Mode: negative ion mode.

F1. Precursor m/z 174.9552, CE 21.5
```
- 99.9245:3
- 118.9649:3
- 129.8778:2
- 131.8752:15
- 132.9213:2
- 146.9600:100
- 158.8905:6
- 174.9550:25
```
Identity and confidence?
Reads as inorganic or metal-containing ion. (p = 0.80). RT = 1592 s

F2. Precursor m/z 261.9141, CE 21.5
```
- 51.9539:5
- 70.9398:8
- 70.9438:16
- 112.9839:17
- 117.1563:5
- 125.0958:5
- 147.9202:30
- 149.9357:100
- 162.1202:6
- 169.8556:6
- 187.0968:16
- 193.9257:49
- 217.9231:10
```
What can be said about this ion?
Reads as inorganic or metal-containing ion. (p = 0.80). RT = 1592 s

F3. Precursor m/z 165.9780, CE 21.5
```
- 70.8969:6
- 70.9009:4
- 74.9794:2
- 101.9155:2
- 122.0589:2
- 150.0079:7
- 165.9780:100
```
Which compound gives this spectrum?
Reads as inorganic or metal-containing ion. (p = 0.65) The spectrum may be mixed. RT = 1592 s

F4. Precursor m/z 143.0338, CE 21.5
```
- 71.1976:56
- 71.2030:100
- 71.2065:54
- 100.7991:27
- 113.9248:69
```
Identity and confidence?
Reads as inorganic or metal-containing ion. This scan alone may not settle the call. (p = 0.78) The spectrum may be mixed. RT = 1593 s

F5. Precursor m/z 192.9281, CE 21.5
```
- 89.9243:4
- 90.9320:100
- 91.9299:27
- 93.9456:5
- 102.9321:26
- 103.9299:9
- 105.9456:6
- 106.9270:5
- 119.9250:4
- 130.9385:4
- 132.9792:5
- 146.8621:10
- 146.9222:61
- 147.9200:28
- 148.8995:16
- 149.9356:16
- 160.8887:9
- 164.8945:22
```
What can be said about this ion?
Reads as inorganic or metal-containing ion. (p = 0.80). RT = 1594 s

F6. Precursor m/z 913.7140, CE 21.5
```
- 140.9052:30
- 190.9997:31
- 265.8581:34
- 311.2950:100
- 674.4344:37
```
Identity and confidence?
Likely CCCCCCCCCCCCCCCCCCCC(=O)OCC1OC(OC2CCC3(C)C(=CCC4C3CCC3(C)C(C(C)C=CC(CC)C(C)C)CCC43)C2)C(O)C(O)C1O or a close isomer (C55H96O7, [M+HCOO]-). RT = 1594 s

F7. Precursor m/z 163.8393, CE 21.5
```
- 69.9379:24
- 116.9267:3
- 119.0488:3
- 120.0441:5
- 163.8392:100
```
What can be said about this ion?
Reads as inorganic or metal-containing ion. This scan alone may not settle the call. (p = 0.78). RT = 1594 s

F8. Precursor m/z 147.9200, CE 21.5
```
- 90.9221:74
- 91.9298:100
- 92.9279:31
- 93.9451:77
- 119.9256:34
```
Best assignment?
Reads as inorganic or metal-containing ion. (p = 0.80). RT = 1594 s

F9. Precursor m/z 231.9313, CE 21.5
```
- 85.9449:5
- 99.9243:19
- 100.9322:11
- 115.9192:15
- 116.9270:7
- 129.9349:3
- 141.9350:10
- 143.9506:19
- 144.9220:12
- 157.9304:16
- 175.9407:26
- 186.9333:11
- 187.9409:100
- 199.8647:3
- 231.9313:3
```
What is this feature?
Reads as inorganic or metal-containing ion. (p = 0.80). RT = 1595 s

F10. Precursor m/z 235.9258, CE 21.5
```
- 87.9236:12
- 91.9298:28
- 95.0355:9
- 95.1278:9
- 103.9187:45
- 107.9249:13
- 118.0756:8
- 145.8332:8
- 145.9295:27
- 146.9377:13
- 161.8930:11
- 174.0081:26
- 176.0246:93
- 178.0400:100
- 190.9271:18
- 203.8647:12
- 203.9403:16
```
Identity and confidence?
Reads as inorganic or metal-containing ion. (p = 0.80). RT = 1595 s

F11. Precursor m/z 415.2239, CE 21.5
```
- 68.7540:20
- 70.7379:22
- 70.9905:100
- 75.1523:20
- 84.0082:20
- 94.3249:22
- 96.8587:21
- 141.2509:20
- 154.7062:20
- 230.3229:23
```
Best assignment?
Tentative composition C23H31N2O5-. This ion alone may not settle the call. Some main peaks are unassigned, so the spectrum may be mixed. RT = 1596 s

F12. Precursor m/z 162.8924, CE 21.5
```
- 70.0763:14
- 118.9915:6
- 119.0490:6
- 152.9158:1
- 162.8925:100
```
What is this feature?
Reads as inorganic or metal-containing ion. This scan alone may not settle the call. (p = 0.78). RT = 1596 s

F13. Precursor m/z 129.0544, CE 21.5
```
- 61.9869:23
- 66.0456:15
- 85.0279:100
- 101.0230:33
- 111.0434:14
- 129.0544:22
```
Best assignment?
Losses from the precursor: C2H4 to 101.0230. Formula: undetermined. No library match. The spectrum may be mixed. RT = 1596 s

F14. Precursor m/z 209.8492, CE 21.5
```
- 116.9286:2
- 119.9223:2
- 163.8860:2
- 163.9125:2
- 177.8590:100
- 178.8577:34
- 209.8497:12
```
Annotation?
Reads as inorganic or metal-containing ion. This scan alone may not settle the call. (p = 0.78). RT = 1597 s

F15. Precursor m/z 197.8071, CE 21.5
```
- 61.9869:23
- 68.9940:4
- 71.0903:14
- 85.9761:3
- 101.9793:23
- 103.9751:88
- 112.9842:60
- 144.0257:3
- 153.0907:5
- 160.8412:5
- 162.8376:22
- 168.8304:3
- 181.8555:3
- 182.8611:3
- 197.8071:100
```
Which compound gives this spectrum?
Reads as inorganic or metal-containing ion. (p = 0.80) The spectrum may be mixed. RT = 1597 s

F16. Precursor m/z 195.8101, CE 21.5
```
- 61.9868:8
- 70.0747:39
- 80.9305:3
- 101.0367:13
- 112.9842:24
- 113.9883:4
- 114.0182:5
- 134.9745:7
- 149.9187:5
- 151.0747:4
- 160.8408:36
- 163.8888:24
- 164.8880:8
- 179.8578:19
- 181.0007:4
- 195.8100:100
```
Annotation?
Reads as inorganic or metal-containing ion. (p = 0.65) The spectrum may be mixed. RT = 1598 s

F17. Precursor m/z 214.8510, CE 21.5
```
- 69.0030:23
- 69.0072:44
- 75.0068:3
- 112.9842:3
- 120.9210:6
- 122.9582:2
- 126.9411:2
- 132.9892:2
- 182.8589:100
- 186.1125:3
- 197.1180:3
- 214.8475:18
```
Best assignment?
Reads as inorganic or metal-containing ion. This scan alone may not settle the call. (p = 0.78) The spectrum may be mixed. RT = 1599 s

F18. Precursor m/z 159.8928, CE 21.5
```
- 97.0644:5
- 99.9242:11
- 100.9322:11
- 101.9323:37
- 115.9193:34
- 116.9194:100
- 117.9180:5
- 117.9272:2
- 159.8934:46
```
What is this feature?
Reads as inorganic or metal-containing ion. (p = 0.80) The spectrum may be mixed. RT = 1599 s

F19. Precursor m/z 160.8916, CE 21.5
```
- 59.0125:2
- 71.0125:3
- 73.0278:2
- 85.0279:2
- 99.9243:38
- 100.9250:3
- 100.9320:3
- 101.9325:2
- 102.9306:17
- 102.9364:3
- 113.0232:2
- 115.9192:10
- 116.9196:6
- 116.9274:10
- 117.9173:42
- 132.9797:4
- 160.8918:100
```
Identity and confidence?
Reads as inorganic or metal-containing ion. (p = 0.80) The spectrum may be mixed. RT = 1599 s

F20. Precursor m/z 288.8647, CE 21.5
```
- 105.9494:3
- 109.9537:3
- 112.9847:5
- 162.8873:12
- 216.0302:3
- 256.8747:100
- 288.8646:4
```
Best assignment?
Reads as inorganic or metal-containing ion. This scan alone may not settle the call. (p = 0.78). RT = 1599 s

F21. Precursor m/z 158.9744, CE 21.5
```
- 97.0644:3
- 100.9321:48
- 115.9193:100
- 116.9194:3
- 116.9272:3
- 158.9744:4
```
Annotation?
Reads as inorganic or metal-containing ion. (p = 0.80). RT = 1600 s

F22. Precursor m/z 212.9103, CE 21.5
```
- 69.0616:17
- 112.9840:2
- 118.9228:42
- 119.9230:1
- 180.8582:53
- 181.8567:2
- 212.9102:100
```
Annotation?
Reads as inorganic or metal-containing ion. (p = 0.80). RT = 1600 s

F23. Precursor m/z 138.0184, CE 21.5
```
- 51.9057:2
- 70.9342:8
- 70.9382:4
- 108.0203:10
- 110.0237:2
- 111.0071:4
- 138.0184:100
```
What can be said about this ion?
Reads as inorganic or metal-containing ion. This scan alone may not settle the call. (p = 0.78). RT = 1600 s

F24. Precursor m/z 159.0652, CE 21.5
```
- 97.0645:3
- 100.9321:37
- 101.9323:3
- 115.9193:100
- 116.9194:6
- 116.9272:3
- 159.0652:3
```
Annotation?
Reads as inorganic or metal-containing ion. (p = 0.80) The spectrum may be mixed. RT = 1600 s

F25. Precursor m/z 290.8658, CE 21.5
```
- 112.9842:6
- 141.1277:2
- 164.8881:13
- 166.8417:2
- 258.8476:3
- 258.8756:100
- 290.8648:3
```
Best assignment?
Reads as inorganic or metal-containing ion. This scan alone may not settle the call. (p = 0.78). RT = 1601 s

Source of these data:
Organism: Solanum lycopersicum
Mass spectrometer: Thermo Q Exactive Plus Orbitrap
Study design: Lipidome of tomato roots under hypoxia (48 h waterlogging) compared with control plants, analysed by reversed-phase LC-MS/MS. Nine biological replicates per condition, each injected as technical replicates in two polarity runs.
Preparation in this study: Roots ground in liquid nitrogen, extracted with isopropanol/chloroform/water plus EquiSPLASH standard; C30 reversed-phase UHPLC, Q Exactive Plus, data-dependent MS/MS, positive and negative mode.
Treatment: hypoxia (48 h waterlogging)
Method: C30 reversed phase, negative mode
Extract: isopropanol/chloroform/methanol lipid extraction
Material: roots
Strain: Moneymaker
Title: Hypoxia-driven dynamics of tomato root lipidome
